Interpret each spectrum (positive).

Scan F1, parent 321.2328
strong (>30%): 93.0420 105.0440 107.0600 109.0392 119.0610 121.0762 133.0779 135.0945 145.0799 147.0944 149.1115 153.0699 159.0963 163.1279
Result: By mass alone: 109.0392 C5H5N2O+, 107.0600 C6H7N2+. No formula scored well. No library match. RT 1.2 min.

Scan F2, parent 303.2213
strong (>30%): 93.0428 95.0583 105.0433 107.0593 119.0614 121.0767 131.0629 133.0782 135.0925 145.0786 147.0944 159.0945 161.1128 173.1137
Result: No formula scored well. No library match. RT 1.2 min.

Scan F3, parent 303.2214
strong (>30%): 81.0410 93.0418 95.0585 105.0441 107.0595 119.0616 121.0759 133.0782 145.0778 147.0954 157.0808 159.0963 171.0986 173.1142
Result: No formula scored well. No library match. RT 1.2 min.

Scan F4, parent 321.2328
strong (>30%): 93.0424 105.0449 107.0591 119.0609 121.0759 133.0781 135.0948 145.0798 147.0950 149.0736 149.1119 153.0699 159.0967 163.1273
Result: By mass alone: 119.0609 C7H7N2+, 105.0449 C6H5N2+. No formula scored well. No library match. RT 1.2 min.

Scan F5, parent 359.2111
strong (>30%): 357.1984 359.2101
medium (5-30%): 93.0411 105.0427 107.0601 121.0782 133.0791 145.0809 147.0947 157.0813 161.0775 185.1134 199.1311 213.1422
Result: By mass alone: 107.0601 C6H7N2+. No formula scored well. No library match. RT 1.5 min.

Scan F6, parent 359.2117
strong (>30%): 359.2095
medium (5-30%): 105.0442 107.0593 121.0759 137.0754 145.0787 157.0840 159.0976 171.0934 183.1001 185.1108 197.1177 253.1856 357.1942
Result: By mass alone: 105.0442 C6H5N2+. No formula scored well. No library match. RT 1.5 min.

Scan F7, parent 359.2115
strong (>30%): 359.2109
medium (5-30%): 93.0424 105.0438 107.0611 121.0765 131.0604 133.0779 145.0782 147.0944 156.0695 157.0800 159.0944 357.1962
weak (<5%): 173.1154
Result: No formula scored well. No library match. RT 1.6 min.

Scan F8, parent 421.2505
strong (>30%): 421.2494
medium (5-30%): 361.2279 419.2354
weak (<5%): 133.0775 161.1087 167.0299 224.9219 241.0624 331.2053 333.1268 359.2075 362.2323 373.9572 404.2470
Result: Losses from the precursor: C2H4O2 to 361.2279. Formula candidates: C24H38O4P+ (49% of fragment height). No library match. RT 1.6 min.

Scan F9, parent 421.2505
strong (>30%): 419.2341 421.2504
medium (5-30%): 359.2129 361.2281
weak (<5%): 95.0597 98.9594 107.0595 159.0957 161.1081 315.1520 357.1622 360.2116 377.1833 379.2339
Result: Losses from the precursor: C2H4O2 to 361.2281. Formula candidates: C26H33N2O3+ (42% of fragment height). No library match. RT 1.7 min.

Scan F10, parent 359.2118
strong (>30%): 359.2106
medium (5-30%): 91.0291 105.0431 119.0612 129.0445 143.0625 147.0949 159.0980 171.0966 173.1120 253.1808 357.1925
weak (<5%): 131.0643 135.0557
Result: By mass alone: 129.0445 C8H5N2+, 91.0291 C5H3N2+. No formula scored well. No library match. RT 1.7 min.

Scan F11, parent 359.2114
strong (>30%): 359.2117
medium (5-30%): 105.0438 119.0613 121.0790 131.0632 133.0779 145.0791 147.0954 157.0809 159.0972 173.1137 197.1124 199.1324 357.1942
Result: No formula scored well. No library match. RT 1.7 min.

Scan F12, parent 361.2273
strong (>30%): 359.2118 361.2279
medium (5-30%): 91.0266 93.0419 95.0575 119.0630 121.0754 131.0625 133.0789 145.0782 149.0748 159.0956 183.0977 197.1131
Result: No formula scored well. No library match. RT 1.8 min.

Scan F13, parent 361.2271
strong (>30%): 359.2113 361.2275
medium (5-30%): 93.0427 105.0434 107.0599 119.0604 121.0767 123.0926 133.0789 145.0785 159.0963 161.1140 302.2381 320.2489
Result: By mass alone: 119.0604 C7H7N2+, 107.0599 C6H7N2+. No formula scored well. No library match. RT 2.0 min.

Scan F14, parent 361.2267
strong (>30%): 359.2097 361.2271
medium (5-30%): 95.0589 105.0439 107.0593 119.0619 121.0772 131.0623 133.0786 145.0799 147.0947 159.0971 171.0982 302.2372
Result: No formula scored well. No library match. RT 2.0 min.

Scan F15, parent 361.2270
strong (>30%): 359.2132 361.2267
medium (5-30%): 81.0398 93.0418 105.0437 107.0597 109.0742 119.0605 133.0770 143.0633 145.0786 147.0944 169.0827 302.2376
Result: By mass alone: 119.0605 C7H7N2+. No formula scored well. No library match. RT 2.1 min.

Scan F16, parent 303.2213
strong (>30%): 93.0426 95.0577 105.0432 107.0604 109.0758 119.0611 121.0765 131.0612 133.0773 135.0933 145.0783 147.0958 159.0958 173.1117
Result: No formula scored well. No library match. RT 2.1 min.

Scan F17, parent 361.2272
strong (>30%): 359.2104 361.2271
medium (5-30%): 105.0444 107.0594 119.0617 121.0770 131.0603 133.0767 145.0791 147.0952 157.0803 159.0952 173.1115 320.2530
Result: By mass alone: 105.0444 C6H5N2+. No formula scored well. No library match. RT 2.1 min.

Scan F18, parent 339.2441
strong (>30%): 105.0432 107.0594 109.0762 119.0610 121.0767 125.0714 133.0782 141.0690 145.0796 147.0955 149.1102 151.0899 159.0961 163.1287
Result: By mass alone: 125.0714 C6H9N2O+, 109.0762 C6H9N2+. No formula scored well. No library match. RT 2.1 min.

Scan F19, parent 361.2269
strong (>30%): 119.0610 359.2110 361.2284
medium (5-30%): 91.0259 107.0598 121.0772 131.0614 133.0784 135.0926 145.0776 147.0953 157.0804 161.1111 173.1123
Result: No formula scored well. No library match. RT 2.2 min.

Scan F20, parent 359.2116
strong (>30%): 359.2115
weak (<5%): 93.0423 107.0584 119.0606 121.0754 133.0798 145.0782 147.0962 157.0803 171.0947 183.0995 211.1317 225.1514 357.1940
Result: By mass alone: 119.0606 C7H7N2+. No formula scored well. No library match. RT 2.3 min.

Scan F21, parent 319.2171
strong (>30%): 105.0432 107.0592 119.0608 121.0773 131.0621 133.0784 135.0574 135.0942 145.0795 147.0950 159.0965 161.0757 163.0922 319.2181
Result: By mass alone: 119.0608 C7H7N2+. No formula scored well. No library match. RT 2.3 min.

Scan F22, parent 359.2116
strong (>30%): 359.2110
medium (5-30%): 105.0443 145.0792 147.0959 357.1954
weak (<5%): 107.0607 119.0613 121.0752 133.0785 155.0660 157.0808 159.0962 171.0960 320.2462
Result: By mass alone: 107.0607 C6H7N2+, 105.0443 C6H5N2+. No formula scored well. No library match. RT 2.3 min.

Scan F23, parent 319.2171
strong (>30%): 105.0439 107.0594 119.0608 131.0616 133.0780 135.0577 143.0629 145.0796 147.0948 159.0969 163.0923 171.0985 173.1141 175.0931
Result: By mass alone: 119.0608 C7H7N2+. No formula scored well. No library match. RT 2.3 min.

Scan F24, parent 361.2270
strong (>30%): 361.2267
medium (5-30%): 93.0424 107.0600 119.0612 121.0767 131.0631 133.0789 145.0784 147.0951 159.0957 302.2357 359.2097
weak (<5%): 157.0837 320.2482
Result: By mass alone: 107.0600 C6H7N2+. No formula scored well. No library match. RT 2.4 min.

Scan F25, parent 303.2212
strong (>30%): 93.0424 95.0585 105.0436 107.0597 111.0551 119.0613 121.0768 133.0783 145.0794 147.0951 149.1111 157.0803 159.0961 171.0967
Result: No formula scored well. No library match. RT 2.6 min.

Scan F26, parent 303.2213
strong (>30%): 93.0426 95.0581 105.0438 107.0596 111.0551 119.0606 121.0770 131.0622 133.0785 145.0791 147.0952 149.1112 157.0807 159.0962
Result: No formula scored well. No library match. RT 2.6 min.

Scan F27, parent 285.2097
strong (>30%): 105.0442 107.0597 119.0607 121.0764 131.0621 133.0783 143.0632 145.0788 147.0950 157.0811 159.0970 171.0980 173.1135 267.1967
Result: By mass alone: 119.0607 C7H7N2+. No formula scored well. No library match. RT 2.6 min.

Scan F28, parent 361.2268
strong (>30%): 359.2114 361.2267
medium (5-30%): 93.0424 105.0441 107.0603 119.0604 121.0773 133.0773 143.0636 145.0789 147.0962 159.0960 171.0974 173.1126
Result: By mass alone: 119.0604 C7H7N2+, 107.0603 C6H7N2+. No formula scored well. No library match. RT 2.6 min.

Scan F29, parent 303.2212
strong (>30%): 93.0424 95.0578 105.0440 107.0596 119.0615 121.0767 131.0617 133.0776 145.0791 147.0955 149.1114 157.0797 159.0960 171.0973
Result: No formula scored well. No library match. RT 2.6 min.

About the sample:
Organism or sample type: Sarcophyton glaucum
Mass spectrometer: maXis
Sample metadata: material: soft coral, dried; setting: marine, 5-30 m depth; extract: dichloromethane-methanol (1:1); method: C18 reverse phase, ESI positive, maXis
Dataset: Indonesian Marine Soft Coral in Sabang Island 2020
